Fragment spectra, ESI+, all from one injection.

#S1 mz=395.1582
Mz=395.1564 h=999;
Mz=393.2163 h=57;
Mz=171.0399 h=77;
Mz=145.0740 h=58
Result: Ion formula probably C20H24N2NaO5+. Elutes at 5.7 min.
Assigned peaks: 145.0740 C7H10N2Na+ | 171.0399 C6H7N2O4+ | 395.1564 C20H24N2NaO5+ (precursor)

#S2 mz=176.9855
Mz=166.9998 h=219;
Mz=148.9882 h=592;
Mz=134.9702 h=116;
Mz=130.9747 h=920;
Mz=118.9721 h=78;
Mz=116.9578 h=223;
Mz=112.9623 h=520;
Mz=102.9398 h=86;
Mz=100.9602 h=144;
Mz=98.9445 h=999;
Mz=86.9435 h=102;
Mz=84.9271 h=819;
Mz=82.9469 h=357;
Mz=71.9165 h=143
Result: Likely inorganic or metal-containing ion. Elutes at 9.5 min.

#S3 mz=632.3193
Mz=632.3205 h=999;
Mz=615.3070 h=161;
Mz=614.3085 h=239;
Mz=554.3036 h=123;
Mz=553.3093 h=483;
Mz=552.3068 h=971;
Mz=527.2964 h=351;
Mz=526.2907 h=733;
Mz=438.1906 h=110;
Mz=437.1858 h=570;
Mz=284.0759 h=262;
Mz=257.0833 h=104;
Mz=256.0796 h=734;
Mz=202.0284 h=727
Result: Losses from the precursor: H2O to 614.3085. Elutes at 4.5 min.

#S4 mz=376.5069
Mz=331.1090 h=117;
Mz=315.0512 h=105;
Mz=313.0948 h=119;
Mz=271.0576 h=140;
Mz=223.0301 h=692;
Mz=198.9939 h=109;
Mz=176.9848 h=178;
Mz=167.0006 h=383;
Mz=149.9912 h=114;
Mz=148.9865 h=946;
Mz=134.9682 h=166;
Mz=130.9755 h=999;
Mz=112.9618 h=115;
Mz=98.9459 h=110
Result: Likely inorganic or metal-containing ion. This scan alone may not settle the call. Elutes at 9.6 min.

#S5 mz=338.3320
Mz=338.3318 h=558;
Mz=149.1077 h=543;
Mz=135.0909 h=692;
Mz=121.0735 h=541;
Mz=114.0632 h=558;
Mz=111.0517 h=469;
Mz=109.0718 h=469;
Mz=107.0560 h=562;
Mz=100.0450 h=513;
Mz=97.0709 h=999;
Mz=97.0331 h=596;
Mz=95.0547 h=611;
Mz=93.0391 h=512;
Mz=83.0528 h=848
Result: No annotation. Elutes at 6.9 min.

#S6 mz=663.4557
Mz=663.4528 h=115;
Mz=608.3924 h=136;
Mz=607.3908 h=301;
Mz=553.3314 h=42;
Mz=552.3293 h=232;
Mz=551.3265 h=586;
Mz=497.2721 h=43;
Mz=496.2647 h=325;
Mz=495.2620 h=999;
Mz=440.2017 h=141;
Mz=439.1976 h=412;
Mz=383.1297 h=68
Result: The ion is C42H64O4P+. This scan alone may not settle the call. Elutes at 8.4 min.

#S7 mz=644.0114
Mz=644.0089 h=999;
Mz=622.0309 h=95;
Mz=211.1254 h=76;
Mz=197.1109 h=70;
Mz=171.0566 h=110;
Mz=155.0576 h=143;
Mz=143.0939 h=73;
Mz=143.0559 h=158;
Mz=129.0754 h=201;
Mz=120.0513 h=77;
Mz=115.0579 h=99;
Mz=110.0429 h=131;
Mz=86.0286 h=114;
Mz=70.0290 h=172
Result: Ion formula probably C21H20BrN9NaO5S2+. Elutes at 9.7 min.
Assigned peaks: 70.0290 C3H4NO+ | 115.0579 C6H11S+ | 143.0559 C4H7N4O2+ | 155.0576 C8H8N2Na+ | 171.0566 C5H12N2NaOS+ | 644.0089 C21H20BrN9NaO5S2+ (precursor)

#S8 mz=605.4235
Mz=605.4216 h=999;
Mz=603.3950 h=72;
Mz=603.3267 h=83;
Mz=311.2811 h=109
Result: Ion formula probably C36H59N2NaO2P+. This scan alone may not settle the call. Elutes at 5.6 min.

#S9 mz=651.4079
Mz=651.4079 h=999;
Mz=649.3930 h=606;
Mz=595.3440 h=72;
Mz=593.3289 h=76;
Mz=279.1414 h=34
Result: Ion formula probably C34H60NaO10+. This scan alone may not settle the call. Elutes at 6.6 min.

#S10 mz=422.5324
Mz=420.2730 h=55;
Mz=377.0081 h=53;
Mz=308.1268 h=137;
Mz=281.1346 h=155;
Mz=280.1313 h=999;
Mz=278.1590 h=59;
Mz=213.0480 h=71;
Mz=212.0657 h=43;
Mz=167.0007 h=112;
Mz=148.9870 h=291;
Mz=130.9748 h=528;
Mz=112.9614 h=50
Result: Likely inorganic or metal-containing ion. This scan alone may not settle the call. Elutes at 4.5 min.

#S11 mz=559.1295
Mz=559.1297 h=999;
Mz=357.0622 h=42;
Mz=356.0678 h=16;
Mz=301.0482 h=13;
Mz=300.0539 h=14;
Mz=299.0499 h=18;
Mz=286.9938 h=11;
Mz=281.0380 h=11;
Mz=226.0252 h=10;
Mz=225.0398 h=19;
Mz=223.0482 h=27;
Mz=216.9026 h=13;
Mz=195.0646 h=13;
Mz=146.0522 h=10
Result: Ion formula probably C26H25ClN6NaO3S+. This scan alone may not settle the call. Elutes at 6.2 min.
Candidates for C26H25ClN6O3S [M+Na]+, with the chance of each: N#CCCN(C1CCCC1)S(=O)(=O)c1ccc(Nc2ncc3c(n2)-c2ccc(Cl)cc2NC(=O)C3)cc1: 0.08 | [C-]#[N+]CCN(C1CCCC1)S(=O)(=O)c1ccc(Nc2ncc3c(n2)-c2ccc(Cl)cc2NC(=O)C3)cc1: 0.03 | other: 0.89
Assigned peaks: 223.0482 C11H8N2NaO2+ | 286.9938 C10H5ClN4NaO3+ | 357.0622 C17H11ClN6Na+ | 559.1297 C26H25ClN6NaO3S+ (precursor)

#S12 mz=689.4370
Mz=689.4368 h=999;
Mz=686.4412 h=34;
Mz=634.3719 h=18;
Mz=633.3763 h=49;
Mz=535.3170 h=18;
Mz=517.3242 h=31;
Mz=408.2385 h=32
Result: Ion formula probably C34H67NaO10P+. This scan alone may not settle the call. Elutes at 6.3 min.

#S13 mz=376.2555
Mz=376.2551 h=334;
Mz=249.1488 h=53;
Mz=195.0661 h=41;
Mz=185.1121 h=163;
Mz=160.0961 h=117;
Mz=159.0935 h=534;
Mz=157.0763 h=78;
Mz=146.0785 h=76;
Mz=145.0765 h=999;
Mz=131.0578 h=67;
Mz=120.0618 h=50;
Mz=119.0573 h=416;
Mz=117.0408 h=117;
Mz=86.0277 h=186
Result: Low-mass fragments fit 157.0763 C10H9N2+, 145.0765 C9H9N2+. Elutes at 5.7 min.

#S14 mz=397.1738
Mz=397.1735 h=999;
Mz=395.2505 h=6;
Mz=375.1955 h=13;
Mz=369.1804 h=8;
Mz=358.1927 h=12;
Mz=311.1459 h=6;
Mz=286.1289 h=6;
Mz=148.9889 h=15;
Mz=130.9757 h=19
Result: Ion formula probably C20H26N2NaO5+. This scan alone may not settle the call. Elutes at 4.6 min.

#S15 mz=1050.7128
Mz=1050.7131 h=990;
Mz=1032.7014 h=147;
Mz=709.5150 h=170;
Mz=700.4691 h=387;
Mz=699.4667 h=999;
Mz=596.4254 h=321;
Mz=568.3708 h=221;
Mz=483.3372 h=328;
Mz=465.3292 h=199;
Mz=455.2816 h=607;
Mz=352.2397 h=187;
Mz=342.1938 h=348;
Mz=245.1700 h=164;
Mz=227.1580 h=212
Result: Losses from the precursor: H2O to 1032.7014. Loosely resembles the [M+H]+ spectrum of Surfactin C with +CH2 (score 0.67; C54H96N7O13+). Elutes at 6.5 min.

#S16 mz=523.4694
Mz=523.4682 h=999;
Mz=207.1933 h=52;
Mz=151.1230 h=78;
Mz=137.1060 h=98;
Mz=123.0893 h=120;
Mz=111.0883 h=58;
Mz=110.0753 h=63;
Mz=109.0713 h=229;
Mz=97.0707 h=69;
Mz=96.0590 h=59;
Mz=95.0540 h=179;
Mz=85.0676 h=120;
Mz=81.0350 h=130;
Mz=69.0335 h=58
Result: Low-mass fragments fit 151.1230 C9H15N2+, 69.0335 C4H5O+. Elutes at 7.1 min.

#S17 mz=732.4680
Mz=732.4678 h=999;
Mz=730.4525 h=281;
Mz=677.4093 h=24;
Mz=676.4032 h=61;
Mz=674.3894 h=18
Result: Losses from the precursor: C4H8 to 676.4032. Tentative formulas, best first: C39H67NNaO10+ (77% of fragment height); C41H66NO10+ (71% of fragment height). Elutes at 6.6 min.

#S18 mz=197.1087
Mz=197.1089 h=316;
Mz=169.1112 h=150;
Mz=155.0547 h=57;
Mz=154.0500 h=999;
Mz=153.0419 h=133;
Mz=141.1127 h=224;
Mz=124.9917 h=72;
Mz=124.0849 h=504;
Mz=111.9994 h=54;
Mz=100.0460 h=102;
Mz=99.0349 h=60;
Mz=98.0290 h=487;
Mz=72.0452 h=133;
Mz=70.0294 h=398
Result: Likely inorganic or metal-containing ion. This scan alone may not settle the call. Elutes at 9.8 min.

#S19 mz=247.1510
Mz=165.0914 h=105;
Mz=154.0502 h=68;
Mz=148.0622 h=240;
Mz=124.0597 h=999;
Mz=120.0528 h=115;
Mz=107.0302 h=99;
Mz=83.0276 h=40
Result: Not annotated. Elutes at 6.8 min.

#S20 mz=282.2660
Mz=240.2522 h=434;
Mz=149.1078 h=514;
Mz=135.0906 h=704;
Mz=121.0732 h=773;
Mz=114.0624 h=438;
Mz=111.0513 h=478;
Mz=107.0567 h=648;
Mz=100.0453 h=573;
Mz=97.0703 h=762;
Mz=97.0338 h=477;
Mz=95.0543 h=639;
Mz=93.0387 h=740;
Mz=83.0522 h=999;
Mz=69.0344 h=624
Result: Unknown. Elutes at 6.0 min.

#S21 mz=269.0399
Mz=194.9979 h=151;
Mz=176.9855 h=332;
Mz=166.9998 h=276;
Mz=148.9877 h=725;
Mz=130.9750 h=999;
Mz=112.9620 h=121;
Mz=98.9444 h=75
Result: Likely inorganic or metal-containing ion. Elutes at 9.6 min.

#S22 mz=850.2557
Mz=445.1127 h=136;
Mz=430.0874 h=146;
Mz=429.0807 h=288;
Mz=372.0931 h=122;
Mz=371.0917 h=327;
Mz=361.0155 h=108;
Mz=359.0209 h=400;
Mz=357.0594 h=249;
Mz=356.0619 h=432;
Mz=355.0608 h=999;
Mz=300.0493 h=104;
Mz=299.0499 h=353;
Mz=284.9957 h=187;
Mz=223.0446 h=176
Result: Ion formula probably C42H44NO18+. Another ion of the same compound would help confirm this. Elutes at 7.7 min.
Assigned peaks: 223.0446 C7H11O8+ | 284.9957 C6H7NO12+• | 300.0493 C15H10NO6+ | 357.0594 C18H13O8+ | 371.0917 C23H15O5+ | 429.0807 C21H17O10+ | 445.1127 C22H21O10+

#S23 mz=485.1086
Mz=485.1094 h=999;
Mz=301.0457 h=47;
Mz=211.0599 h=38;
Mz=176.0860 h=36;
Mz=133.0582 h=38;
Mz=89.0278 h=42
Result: Likely siloxane background ion. This scan alone may not settle the call. Elutes at 5.8 min.

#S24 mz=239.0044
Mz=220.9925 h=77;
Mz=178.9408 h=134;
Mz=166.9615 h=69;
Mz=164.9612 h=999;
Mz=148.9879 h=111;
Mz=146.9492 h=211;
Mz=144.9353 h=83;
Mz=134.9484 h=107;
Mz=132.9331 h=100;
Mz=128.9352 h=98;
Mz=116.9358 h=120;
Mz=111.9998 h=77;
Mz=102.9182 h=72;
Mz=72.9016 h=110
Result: Likely inorganic or metal-containing ion. Elutes at 9.9 min.

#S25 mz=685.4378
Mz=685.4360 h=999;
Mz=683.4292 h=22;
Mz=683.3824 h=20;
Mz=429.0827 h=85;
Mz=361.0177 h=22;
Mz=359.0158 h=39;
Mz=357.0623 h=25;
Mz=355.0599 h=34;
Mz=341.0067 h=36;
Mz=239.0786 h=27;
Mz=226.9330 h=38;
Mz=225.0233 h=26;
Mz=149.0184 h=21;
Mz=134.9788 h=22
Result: Ion formula probably C42H63NaO4P+. Another ion of the same compound would help confirm this. Elutes at 8.8 min.

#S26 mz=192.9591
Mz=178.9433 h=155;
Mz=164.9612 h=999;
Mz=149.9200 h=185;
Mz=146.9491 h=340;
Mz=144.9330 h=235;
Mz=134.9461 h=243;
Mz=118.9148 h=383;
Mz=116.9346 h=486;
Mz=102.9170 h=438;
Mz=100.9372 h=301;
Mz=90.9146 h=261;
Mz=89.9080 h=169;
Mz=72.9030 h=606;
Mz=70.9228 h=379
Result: Likely inorganic or metal-containing ion. Elutes at 9.5 min.

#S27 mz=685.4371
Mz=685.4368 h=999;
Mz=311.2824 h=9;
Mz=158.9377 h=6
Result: The ion is C42H63NaO4P+. Another ion of the same compound would help confirm this. Elutes at 8.3 min.

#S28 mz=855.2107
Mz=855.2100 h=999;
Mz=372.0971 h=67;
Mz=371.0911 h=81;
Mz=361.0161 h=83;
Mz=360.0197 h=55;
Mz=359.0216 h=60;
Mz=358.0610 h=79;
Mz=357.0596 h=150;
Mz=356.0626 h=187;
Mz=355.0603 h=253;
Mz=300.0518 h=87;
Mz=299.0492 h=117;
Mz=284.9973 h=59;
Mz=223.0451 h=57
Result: Ion formula probably C42H40NaO18+. This scan alone may not settle the call. Elutes at 7.6 min.
Assigned peaks: 223.0451 C7H11O8+ | 357.0596 C18H13O8+ | 359.0216 C11H12NaO12+ | 361.0161 C14H10NaO10+ | 371.0911 C23H15O5+ | 372.0971 C21H17NaO5+• | 855.2100 C42H40NaO18+ (precursor)

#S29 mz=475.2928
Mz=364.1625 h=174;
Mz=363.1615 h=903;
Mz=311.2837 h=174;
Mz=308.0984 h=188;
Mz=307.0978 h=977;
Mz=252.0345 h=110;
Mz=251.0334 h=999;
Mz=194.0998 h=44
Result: Ion formula probably C26H35N8O+. Another ion of the same compound would help confirm this. Much of the strong signal is not assigned to this ion. Elutes at 5.7 min.

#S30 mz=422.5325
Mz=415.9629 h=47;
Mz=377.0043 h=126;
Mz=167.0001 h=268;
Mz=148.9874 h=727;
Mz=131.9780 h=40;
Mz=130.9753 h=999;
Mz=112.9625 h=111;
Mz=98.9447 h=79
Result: Likely inorganic or metal-containing ion. Elutes at 9.6 min.

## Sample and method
Species: Staphylococcus sp.
MS platform: impact HD
Preparation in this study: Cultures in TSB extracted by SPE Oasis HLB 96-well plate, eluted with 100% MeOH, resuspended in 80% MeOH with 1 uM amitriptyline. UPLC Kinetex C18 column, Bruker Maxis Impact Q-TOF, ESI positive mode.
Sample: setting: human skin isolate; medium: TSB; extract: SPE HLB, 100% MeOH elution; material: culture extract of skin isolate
Dataset: Human Skin Microbiome Isolates
MassIVE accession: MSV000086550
